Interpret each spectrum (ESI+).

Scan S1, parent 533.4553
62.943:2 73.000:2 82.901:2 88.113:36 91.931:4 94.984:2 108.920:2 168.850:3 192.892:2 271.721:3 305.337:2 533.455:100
The ion is C32H62NaO4+. Another ion of the same compound would help confirm this. Retention 1.2 min.

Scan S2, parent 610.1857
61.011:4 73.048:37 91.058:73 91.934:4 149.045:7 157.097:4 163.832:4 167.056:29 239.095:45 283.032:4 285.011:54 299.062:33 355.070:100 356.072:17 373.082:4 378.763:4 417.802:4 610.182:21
Likely siloxane background ion. Retention 1.2 min.

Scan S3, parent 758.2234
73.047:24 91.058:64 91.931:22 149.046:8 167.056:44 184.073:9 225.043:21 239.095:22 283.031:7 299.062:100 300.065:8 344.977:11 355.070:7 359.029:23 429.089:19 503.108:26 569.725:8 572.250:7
Likely siloxane background ion. Retention 1.2 min.

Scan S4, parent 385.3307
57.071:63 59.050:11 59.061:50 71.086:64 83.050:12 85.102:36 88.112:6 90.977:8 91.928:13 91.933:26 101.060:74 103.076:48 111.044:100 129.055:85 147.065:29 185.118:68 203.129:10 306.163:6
Ion C23H45O4+, likely [M+H]+ of C23H44O4; structure open. Likely class: Fatty Acyls. Retention 1.3 min.
Peak formulas, by exact mass: 203.129: C10H19O4+ | 185.118: C10H17O3+ | 147.065: C6H11O4+ | 129.055: C6H9O3+ | 111.044: C6H7O2+ | 103.076: C5H11O2+ | 101.060: C5H9O2+ | 85.102: C6H13+ | 83.050: C5H7O+ | 71.086: C5H11+ | 59.050: C3H7O+ | 57.071: C4H9+
Candidates for C23H44O4 [M+H]+, with the chance of each: 0.08 CCCCCCCCCCCCCOC(=O)CCCCC(=O)OCC(C)C (in silico) | 0.03 CCCCCCCCCCCCCOC(=O)CCCCC(=O)OCCCC (in silico) | 0.89 none of these

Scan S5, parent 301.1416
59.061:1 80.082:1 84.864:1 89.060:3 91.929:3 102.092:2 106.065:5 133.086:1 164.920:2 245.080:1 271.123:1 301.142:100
Neutral losses: C4H8 to 245.080. By mass alone: 106.065 C7H8N+, 89.060 C4H9O2+, 59.061 C2H7N2+. Commonly read as 89.060 (polyethylene glycol unit), though other structures fit. Retention 1.3 min.

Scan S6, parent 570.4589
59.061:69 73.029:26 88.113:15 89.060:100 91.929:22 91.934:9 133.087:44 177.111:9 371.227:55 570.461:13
Tentative composition C29H64NO9+. Retention 1.3 min.
Peak formulas, by exact mass: 570.461: C29H64NO9+ (precursor) | 371.227: C16H35O9+ | 133.087: C6H13O3+ | 89.060: C4H9O2+ | 73.029: C3H5O2+
Candidates for C29H60O9 [M+NH4]+, with the chance of each: 0.17 CCCCCCCCCCCC(C)OCCOCCOCCOCCOCCOCCOCCOCCO | 0.15 CCCCCCCCCCCCCOCCOCCOCCOCCOCCOCCOCCOCCO | 0.68 none of these

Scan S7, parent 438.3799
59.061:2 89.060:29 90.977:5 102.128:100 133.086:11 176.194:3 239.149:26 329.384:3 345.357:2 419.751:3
Tentative composition C23H52NO6+. Likely class: Organooxygen compounds. Retention 1.3 min.
Peak formulas, by exact mass: 239.149: C10H23O6+

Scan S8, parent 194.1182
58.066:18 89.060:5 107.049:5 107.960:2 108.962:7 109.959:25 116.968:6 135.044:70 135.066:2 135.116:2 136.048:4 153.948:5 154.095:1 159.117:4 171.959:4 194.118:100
Ion C11H16NO2+, likely [M+H]+ of C11H15NO2; structure open. Retention 1.3 min.
Peak formulas, by exact mass: 194.118: C11H16NO2+ (precursor) | 135.044: C8H7O2+ (loss of C3H9N) | 107.049: C7H7O+ (loss of C4H9NO) | 58.066: C3H8N+

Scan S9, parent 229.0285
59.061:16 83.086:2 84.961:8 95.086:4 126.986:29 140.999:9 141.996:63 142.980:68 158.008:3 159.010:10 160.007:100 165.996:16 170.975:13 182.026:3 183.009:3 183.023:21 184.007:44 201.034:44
Likely metal adduct ion. Retention 1.3 min.

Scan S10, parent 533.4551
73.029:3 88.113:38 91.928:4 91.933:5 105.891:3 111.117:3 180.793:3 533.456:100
The ion is C32H62NaO4+. Another ion of the same compound would help confirm this. Retention 1.4 min.

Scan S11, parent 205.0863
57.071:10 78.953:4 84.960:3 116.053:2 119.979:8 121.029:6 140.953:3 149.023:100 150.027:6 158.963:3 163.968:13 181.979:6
Tentatively Monobutyl phthalate, CCCCOC(=O)c1ccccc1C(=O)O or a related isomer (C12H14O4, [M+H-H2O]+). Likely class: Benzene and substituted derivatives. Retention 1.4 min.
Peak formulas, by exact mass: 149.023: C8H5O3+ (loss of C4H8) | 121.029: C7H5O2+ (loss of C5H8O) | 57.071: C4H9+
Candidates for C12H14O4 [M+H-H2O]+, with the chance of each: 0.28 Monobutyl phthalate, CCCCOC(=O)c1ccccc1C(=O)O | 0.72 none of these

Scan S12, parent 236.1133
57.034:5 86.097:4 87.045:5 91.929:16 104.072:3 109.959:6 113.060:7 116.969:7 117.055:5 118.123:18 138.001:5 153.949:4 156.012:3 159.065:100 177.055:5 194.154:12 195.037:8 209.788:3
Tentatively triacetin, CC(=O)OCC(COC(C)=O)OC(C)=O or a related isomer (C9H14O6, [M+NH4]+). Retention 1.4 min.
Peak formulas, by exact mass: 159.065: C7H11O4+ (loss of C2H7NO2) | 117.055: C5H9O3+ | 113.060: C6H9O2+ | 87.045: C4H7O2+ | 57.034: C3H5O+
Candidates for C9H14O6 [M+NH4]+, with the chance of each: 0.44 triacetin, CC(=O)OCC(COC(C)=O)OC(C)=O | 0.56 none of these

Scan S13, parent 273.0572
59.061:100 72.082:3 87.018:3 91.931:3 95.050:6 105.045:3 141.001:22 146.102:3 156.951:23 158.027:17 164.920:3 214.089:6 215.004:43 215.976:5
By mass alone: 59.061 C2H7N2+. Ranked ion formulas (unconfirmed): C7H17N2O5S2+, score 0.22. Retention 1.4 min.

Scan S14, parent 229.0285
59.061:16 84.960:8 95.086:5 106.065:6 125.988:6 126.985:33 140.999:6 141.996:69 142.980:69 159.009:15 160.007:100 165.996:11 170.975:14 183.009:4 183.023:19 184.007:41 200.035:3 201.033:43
Likely metal adduct ion. Retention 1.5 min.

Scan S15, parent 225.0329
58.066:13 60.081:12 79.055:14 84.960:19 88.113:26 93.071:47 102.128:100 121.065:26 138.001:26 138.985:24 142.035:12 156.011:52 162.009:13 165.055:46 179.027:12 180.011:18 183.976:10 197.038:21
Neutral losses: CO to 197.038. By mass alone: 93.071 C7H9+, 79.055 C6H7+. Retention 1.5 min.

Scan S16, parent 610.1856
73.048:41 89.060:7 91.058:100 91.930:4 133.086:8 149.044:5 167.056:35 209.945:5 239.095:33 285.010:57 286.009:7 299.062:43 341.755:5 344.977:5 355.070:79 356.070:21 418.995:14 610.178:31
Likely siloxane background ion. Retention 1.5 min.

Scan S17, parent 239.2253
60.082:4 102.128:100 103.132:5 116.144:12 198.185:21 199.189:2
By mass alone: 116.144 C7H18N+, 102.128 C6H16N+. Retention 1.5 min.

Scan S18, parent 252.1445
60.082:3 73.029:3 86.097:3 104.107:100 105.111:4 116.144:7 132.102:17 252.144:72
Ion C10H22NO6+, likely [M]+ of C10H22NO6; structure open. Retention 1.6 min.
Peak formulas, by exact mass: 252.144: C10H22NO6+ (precursor) | 132.102: C6H14NO2+ | 116.144: C7H18N+ | 104.107: C5H14NO+
Candidates for C10H22NO6 [M]+, with the chance of each: 0.20 C[N+](C)(C)CCOC(=O)C(O)C(O)C(O)CO (in silico) | 0.80 none of these

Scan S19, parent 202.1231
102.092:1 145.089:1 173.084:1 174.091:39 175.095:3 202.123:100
Tentatively 6-ethoxy-2,4-dimethylquinoline, CCOc1ccc2nc(C)cc(C)c2c1 (C13H15NO, [M+H]+). Likely class: Quinolines and derivatives. Retention 1.6 min.
Peak formulas, by exact mass: 202.123: C13H16NO+ (precursor) | 174.091: C11H12NO+ (loss of C2H4)
Candidates for C13H15NO [M+H]+, with the chance of each: 0.67 6-ethoxy-2,4-dimethylquinoline, CCOc1ccc2nc(C)cc(C)c2c1 | 0.33 none of these

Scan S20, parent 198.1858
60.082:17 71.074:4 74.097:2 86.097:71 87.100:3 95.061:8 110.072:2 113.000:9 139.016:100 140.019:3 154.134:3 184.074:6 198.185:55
By mass alone: 86.097 C5H12N+, 60.082 C3H10N+. Retention 1.6 min.

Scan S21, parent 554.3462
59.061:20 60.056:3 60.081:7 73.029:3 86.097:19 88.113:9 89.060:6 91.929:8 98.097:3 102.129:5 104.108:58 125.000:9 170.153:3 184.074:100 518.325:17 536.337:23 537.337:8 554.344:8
A weak lead: PC 18:0;O, C26H52NO9P, [M+H]+. Retention 1.8 min.
Peak formulas, by exact mass: 554.344: C26H53NO9P+ (precursor) | 536.337: C26H51NO8P+ (loss of H2O) | 518.325: C26H49NO7P+ (loss of 2 H2O) | 125.000: C2H6O4P+ | 104.108: C5H14NO+ | 102.129: C6H16N+ | 89.060: C4H9O2+ | 88.113: C5H14N+ | 86.097: C5H12N+ | 60.081: C3H10N+

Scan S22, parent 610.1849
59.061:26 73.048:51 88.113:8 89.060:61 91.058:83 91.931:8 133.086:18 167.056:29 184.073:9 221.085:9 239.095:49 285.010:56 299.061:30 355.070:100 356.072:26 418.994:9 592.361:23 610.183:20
Likely siloxane background ion. Retention 1.8 min.

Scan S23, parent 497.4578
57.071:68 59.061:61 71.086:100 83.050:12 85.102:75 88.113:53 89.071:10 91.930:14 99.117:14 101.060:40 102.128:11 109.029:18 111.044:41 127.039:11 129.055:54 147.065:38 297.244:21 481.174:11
The ion is C31H61O4+. A better scan would help confirm this. Retention 1.8 min.
Peak formulas, by exact mass: 297.244: C18H33O3+ | 147.065: C6H11O4+ | 129.055: C6H9O3+ | 127.039: C6H7O3+ | 111.044: C6H7O2+ | 109.029: C6H5O2+ | 101.060: C5H9O2+ | 99.117: C7H15+ | 85.102: C6H13+ | 83.050: C5H7O+ | 71.086: C5H11+ | 57.071: C4H9+

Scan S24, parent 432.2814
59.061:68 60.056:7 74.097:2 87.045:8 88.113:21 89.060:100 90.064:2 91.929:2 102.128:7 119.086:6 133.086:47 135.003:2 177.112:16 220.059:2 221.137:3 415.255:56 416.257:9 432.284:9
Tentative composition C18H42NO10+. A better scan would help confirm this. Retention 1.8 min.
Peak formulas, by exact mass: 432.284: C18H42NO10+ (precursor) | 415.255: C18H39O10+ (loss of NH3) | 177.112: C8H17O4+ | 133.086: C6H13O3+ | 119.086: C9H11+ | 89.060: C4H9O2+ | 87.045: C4H7O2+

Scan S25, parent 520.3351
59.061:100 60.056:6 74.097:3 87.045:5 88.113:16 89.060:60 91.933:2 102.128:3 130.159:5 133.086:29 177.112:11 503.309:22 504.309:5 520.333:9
Tentative composition C22H50NO12+. Retention 1.8 min.
Peak formulas, by exact mass: 520.333: C22H50NO12+ (precursor) | 503.309: C22H47O12+ (loss of NH3) | 177.112: C8H17O4+ | 133.086: C6H13O3+ | 89.060: C4H9O2+ | 87.045: C4H7O2+

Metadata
Organism: Homo sapiens
Instrument: Q-Exactive
Preparation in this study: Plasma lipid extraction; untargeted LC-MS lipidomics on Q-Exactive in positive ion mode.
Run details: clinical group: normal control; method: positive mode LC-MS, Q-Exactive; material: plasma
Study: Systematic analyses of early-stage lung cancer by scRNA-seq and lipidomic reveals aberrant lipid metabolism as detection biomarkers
